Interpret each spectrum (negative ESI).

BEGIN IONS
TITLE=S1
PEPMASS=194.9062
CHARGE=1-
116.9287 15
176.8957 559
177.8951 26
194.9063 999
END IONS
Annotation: Reads as inorganic or metal-containing ion. Confidence 0.80. Elutes at 0.2 min. CE 30.

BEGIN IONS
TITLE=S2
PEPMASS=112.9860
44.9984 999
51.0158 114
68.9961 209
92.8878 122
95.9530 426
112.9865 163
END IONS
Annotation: Ion formula C2F3O2-; adduct and structure open. Much of the strong signal is not assigned to this ion. Elutes at 0.2 min. CE 30.

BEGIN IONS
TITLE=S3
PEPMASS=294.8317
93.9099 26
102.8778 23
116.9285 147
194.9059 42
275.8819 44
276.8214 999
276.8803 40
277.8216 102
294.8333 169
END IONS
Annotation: Reads as inorganic or metal-containing ion. Confidence 0.80. Elutes at 0.2 min. CE 30.

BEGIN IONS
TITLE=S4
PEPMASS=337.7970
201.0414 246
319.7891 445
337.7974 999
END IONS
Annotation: Reads as inorganic or metal-containing ion. This scan alone may not settle the call. Confidence 0.78. Elutes at 0.2 min. CE 30.

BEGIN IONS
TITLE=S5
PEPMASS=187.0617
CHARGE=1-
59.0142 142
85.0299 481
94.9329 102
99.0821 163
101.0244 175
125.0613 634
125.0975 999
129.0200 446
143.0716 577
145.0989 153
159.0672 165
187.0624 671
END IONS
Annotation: Ion C8H11O5-, likely [M-H]- of C8H12O5; structure open. Confidence 0.78. Elutes at 0.2 min. CE 30.
Annotated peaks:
- m/z 187.0624 C8H11O5- precursor
- m/z 159.0672 C7H11O4- (CO lost)
- m/z 143.0716 C7H11O3- (CO2 lost)
- m/z 129.0200 C5H5O4- (C3H6O lost)
- m/z 125.0613 C7H9O2- (CH2O3 lost)
- m/z 101.0244 C4H5O3- (C4H6O2 lost)
- m/z 99.0821 C6H11O- (C2O4 lost)
- m/z 85.0299 C4H5O2- (C4H6O3 lost)
- m/z 59.0142 C2H3O2- (C6H8O3 lost)
Chance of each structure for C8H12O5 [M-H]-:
- 5-ethyl-5-hydroxy-2,2-dimethyl-1,3-dioxane-4,6-dione, CCC1(O)C(=O)OC(C)(C)OC1=O, p=0.17
- 3-(2,2-dimethyl-5-oxo-1,3-dioxolan-4-yl)propanoic acid, CC1(C)OC(=O)C(CCC(=O)O)O1, p=0.11
- something else, p=0.72

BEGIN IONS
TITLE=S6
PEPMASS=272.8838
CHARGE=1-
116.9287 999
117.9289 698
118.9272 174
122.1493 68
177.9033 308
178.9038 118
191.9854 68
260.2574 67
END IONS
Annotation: Reads as inorganic or metal-containing ion. Confidence 0.80. Elutes at 0.2 min. CE 30.

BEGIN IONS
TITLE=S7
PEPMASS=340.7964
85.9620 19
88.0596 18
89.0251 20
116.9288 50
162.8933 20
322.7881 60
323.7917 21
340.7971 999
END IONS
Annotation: Reads as inorganic or metal-containing ion. This scan alone may not settle the call. Confidence 0.78. Elutes at 0.2 min. CE 30.

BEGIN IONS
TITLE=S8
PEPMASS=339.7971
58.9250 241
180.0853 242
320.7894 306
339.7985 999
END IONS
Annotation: Reads as inorganic or metal-containing ion. This scan alone may not settle the call. Confidence 0.78. Elutes at 0.2 min. CE 30.

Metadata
MS platform: Thermo Orbitrap Exploris 120
Method: negative ion mode
Treatment: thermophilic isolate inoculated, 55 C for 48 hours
Group: thermophile
Strain: isolate GR1
Material: sterilized milk culture
Sample metadata: chromatography: Reversed phase; ACQUITY UPLC HSS T3 (150 x 2.1mm,1.8um)
Study: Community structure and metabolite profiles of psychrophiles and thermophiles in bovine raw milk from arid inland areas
